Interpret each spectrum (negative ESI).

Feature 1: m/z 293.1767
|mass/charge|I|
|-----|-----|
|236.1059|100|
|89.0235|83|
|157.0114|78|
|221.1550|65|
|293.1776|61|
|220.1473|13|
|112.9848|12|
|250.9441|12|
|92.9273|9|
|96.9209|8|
Ion C17H25O4-, likely [M-H]- of C17H26O4; structure open. Observed at 1262 s. Energy setting: 25.

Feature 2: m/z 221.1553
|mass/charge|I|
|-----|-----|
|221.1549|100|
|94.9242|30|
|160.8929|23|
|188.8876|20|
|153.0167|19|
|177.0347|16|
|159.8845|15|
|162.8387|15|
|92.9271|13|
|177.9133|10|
Best ion formula, uncertain: C14H21O2-. Much of the strong signal is not assigned to this ion. The spectrum may be mixed. Observed at 1263 s. Energy setting: 25.

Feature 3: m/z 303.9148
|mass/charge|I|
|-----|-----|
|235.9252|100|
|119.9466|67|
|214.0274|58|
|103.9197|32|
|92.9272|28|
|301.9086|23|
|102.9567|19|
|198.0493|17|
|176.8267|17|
Reads as inorganic or metal-containing ion. Observed at 1265 s. Energy setting: 25.

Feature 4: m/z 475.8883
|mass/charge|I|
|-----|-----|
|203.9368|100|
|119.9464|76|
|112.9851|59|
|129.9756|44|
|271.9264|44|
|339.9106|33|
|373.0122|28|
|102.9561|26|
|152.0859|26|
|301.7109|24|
Reads as inorganic or metal-containing ion. Observed at 1266 s. Energy setting: 25.

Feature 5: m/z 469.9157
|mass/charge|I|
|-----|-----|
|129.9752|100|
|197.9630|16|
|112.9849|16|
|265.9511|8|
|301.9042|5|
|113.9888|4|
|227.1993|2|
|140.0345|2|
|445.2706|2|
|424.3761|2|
Probably not a sample metabolite as such: salt cluster ion, C6H6NO15Na6-. Observed at 1271 s. Energy setting: 25.

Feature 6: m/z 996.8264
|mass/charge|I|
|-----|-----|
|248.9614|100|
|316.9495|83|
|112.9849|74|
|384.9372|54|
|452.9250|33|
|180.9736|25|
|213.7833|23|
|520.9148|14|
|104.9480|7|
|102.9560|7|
Probably not a sample metabolite as such: salt cluster ion, C15H11O26F6Na12-. Observed at 1276 s. Energy setting: 25.

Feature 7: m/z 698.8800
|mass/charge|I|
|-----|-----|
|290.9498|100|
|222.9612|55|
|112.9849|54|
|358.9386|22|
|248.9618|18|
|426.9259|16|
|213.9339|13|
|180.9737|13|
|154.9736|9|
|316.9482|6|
Reads as inorganic or metal-containing ion. Observed at 1282 s. Energy setting: 25.

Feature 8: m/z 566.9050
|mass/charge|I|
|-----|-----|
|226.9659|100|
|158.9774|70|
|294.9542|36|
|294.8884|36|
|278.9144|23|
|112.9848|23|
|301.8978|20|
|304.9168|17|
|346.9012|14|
Reads as inorganic or metal-containing ion. Observed at 1290 s. Energy setting: 25.

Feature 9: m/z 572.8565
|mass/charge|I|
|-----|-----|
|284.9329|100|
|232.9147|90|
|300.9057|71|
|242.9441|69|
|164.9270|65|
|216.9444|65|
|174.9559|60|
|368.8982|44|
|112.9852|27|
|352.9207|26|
Reads as inorganic or metal-containing ion. Observed at 1295 s. Energy setting: 25.

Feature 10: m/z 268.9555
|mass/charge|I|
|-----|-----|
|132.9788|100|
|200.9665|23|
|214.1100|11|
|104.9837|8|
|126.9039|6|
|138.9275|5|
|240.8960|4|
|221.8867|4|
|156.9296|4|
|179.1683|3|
Reads as inorganic or metal-containing ion. Observed at 1296 s. Energy setting: 25.

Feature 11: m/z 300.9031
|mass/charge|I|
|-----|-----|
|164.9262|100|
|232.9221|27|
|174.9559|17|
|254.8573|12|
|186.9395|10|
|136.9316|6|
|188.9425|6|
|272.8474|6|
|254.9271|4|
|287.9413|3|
Reads as inorganic or metal-containing ion. Observed at 1298 s. Energy setting: 25.

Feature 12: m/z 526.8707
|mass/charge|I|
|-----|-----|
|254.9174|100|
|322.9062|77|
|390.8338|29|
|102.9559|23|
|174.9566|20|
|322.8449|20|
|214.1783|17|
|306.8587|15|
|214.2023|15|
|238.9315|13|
Reads as inorganic or metal-containing ion. Observed at 1302 s. Energy setting: 25.

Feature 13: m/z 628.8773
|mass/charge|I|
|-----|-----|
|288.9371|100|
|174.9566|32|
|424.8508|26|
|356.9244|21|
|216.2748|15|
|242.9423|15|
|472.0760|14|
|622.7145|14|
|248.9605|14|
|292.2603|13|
Reads as inorganic or metal-containing ion. Observed at 1303 s. Energy setting: 25.

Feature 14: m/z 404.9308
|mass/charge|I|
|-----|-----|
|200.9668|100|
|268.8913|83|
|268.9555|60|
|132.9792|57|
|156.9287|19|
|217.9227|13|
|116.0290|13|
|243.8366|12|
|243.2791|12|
Reads as inorganic or metal-containing ion. Observed at 1303 s. Energy setting: 25.

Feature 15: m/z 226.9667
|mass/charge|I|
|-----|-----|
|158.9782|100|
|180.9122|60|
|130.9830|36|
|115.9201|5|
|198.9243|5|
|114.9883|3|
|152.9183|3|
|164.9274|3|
Reads as inorganic or metal-containing ion. Observed at 1304 s. Energy setting: 25.

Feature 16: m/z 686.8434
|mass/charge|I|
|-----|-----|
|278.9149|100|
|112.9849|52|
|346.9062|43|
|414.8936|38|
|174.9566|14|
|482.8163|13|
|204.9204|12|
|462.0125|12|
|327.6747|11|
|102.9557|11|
Reads as inorganic or metal-containing ion. Observed at 1304 s. Energy setting: 25.

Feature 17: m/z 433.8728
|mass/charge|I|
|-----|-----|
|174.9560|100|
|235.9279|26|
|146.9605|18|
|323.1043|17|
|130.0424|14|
Reads as inorganic or metal-containing ion. Observed at 1304 s. Energy setting: 25.

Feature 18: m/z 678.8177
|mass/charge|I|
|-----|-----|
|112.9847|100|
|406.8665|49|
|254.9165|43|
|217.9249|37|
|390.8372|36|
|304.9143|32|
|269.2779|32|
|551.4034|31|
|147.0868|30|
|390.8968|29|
Reads as inorganic or metal-containing ion. Observed at 1304 s. Energy setting: 25.

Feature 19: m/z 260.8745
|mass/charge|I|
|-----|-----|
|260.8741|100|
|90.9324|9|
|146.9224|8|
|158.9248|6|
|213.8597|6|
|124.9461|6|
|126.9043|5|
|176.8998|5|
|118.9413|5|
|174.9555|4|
Reads as inorganic or metal-containing ion. Observed at 1306 s. Energy setting: 25.

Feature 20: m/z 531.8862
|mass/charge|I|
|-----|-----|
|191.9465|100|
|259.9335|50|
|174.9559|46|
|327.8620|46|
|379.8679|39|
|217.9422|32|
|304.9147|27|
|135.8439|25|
Reads as inorganic or metal-containing ion. Observed at 1313 s. Energy setting: 25.

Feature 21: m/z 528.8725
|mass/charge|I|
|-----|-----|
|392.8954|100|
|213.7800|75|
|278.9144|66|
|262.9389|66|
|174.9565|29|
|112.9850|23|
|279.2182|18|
Reads as inorganic or metal-containing ion. Observed at 1317 s. Energy setting: 25.

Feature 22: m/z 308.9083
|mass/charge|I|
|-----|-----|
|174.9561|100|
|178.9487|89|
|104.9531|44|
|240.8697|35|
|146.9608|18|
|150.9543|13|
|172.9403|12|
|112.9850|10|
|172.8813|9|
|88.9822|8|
Reads as inorganic or metal-containing ion. Observed at 1322 s. Energy setting: 25.

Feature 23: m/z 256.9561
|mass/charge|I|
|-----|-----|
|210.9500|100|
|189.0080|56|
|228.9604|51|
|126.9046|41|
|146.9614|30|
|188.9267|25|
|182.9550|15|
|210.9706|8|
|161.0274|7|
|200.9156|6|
Reads as inorganic or metal-containing ion. Observed at 1324 s. Energy setting: 25.

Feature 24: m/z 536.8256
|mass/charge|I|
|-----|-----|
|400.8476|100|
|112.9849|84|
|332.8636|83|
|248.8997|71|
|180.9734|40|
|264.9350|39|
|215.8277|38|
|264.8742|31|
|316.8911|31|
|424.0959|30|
Reads as inorganic or metal-containing ion. Observed at 1325 s. Energy setting: 25.

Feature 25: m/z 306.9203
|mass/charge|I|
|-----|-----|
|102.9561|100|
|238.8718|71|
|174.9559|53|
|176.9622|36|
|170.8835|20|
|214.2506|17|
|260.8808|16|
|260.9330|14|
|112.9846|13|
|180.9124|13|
Reads as inorganic or metal-containing ion. Observed at 1326 s. Energy setting: 25.

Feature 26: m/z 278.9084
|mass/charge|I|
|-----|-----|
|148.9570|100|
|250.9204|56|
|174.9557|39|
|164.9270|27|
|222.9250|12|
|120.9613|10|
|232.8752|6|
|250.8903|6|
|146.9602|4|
Reads as inorganic or metal-containing ion. The spectrum may be mixed. Observed at 1335 s. Energy setting: 25.

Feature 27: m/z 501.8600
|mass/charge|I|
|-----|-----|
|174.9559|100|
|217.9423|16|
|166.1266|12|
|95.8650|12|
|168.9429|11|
Reads as inorganic or metal-containing ion. Observed at 1342 s. Energy setting: 25.

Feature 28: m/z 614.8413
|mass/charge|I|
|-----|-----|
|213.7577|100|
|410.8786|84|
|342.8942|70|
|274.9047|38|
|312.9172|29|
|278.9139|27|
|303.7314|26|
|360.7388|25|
Reads as inorganic or metal-containing ion. Observed at 1347 s. Energy setting: 25.

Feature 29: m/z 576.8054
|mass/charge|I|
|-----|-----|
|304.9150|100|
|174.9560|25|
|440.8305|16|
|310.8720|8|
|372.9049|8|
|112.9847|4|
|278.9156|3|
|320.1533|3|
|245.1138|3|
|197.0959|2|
Reads as inorganic or metal-containing ion. The spectrum may be mixed. Observed at 1352 s. Energy setting: 25.

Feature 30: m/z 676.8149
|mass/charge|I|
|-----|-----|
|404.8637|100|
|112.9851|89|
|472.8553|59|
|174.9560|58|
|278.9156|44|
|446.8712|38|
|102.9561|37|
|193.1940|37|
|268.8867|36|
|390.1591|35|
Reads as inorganic or metal-containing ion. Observed at 1352 s. Energy setting: 25.

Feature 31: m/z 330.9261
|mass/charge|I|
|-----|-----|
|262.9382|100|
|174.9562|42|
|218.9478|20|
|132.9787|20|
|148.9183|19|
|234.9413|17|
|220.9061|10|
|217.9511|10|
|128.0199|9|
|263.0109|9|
Reads as inorganic or metal-containing ion. Observed at 1353 s. Energy setting: 25.

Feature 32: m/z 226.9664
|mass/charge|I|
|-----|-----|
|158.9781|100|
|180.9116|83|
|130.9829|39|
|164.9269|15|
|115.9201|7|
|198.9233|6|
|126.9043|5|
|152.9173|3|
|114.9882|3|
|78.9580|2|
Reads as inorganic or metal-containing ion. The spectrum may be mixed. Observed at 1358 s. Energy setting: 25.

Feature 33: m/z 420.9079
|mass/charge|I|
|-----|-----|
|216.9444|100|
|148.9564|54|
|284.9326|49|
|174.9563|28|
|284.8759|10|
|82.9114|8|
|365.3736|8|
Reads as inorganic or metal-containing ion. Observed at 1361 s. Energy setting: 25.

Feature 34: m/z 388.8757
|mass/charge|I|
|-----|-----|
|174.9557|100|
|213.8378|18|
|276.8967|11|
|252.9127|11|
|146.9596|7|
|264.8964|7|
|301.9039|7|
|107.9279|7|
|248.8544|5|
Reads as inorganic or metal-containing ion. Observed at 1364 s. Energy setting: 25.

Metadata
Species: Homo sapiens
MS platform: ABI Sciex 6600 TripleTOF
This injection: material: Cultured cells; genotype: circLARP2 knockout; strain: PLC/PRF/5 (PLC) hepatocellular carcinoma cell line; chromatography: HILIC; ACQUITY UPLC BEH Amide (100 x 2.1mm,1.7um)
Data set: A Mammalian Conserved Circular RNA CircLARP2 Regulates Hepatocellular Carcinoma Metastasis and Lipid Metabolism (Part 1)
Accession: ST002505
